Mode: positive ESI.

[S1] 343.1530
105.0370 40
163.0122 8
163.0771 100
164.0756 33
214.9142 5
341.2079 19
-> Tentatively Di(propylene glycol) dibenzoate, CC(COCC(C)OC(=O)c1ccccc1)OC(=O)c1ccccc1 (C20H22O5, [M+H]+). This scan alone may not settle the call. Eluted at 108 s.
Assigned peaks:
  163.0771 C10H11O2+
Ranked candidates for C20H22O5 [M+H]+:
  Di(propylene glycol) dibenzoate, CC(COCC(C)OC(=O)c1ccccc1)OC(=O)c1ccccc1: 59%
  2-(2-benzoyloxypropoxy)propyl benzoate, CC(COC(=O)c1ccccc1)OCC(C)OC(=O)c1ccccc1: 6%
  3-(3-benzoyloxypropoxy)propyl benzoate, O=C(OCCCOCCCOC(=O)c1ccccc1)c1ccccc1: 5%
  something else: 30%

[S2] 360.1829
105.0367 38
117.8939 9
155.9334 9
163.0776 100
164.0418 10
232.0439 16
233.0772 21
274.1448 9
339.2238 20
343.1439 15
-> Ion formula probably C20H26NO5+. This scan alone may not settle the call. Some main peaks are unassigned, so the spectrum may be mixed. Eluted at 129 s.

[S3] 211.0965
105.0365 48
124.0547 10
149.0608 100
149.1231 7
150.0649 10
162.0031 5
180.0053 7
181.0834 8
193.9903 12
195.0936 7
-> [M+H]+ of C11H14O4, probably 2-(2-Hydroxyethoxy)ethyl benzoate, O=C(OCCOCCO)c1ccccc1. Class: Benzene and substituted derivatives. This scan alone may not settle the call. Eluted at 245 s.
Assigned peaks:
  149.0608 C9H9O2+ (loss of C2H6O2)
Ranked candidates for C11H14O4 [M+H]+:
  2-(2-Hydroxyethoxy)ethyl benzoate, O=C(OCCOCCO)c1ccccc1: 77%
  something else: 23%

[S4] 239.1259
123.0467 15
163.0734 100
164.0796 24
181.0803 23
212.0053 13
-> The ion is C13H19O4+. This scan alone may not settle the call. Some main peaks are unassigned, so the spectrum may be mixed. Eluted at 315 s.

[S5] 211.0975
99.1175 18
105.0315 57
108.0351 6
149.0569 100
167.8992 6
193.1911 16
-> Ion formula probably C11H15O4+. Some main peaks are unassigned, so the spectrum may be mixed. Eluted at 379 s.

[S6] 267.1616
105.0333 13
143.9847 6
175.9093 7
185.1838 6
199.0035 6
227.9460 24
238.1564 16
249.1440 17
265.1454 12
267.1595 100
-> Ion formula probably C15H23O4+. This scan alone may not settle the call. Eluted at 385 s.

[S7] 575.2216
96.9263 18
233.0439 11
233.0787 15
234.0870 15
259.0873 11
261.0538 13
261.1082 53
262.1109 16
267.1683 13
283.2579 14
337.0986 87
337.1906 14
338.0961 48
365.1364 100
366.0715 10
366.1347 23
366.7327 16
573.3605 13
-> C31H36NaO9+; most likely C31H36O9 as [M+Na]+. No structure assigned. This scan alone may not settle the call. Eluted at 447 s.
Assigned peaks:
  261.1082 C13H18NaO4+

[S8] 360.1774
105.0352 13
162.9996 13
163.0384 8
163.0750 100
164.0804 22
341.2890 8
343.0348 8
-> [M+NH4]+ of C20H22O5; probably Di(propylene glycol) dibenzoate, CC(COCC(C)OC(=O)c1ccccc1)OC(=O)c1ccccc1 or a near isomer. Class: Benzene and substituted derivatives. This scan alone may not settle the call. Eluted at 551 s.
Assigned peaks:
  105.0352 C7H5O+
  163.0384 C9H7O3+
  163.0750 C10H11O2+
Ranked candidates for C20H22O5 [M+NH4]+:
  Di(propylene glycol) dibenzoate, CC(COCC(C)OC(=O)c1ccccc1)OC(=O)c1ccccc1: 46%
  2-(2-benzoyloxypropoxy)propyl benzoate, CC(COC(=O)c1ccccc1)OCC(C)OC(=O)c1ccccc1: 19%
  2-(1-benzoyloxypropan-2-yloxy)propyl benzoate, CC(COC(=O)c1ccccc1)OC(C)COC(=O)c1ccccc1: 9%
  3-(3-benzoyloxypropoxy)propyl benzoate, O=C(OCCCOCCCOC(=O)c1ccccc1)c1ccccc1: 8%
  something else: 18%

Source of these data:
Acquired on: maXis
Study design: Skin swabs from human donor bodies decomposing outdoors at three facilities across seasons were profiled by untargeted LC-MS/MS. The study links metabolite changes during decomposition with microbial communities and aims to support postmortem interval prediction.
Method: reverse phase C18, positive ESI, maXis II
Run type: blank
Dataset: Postmortem interval prediction using metabolomics - Skin samples during decomposition
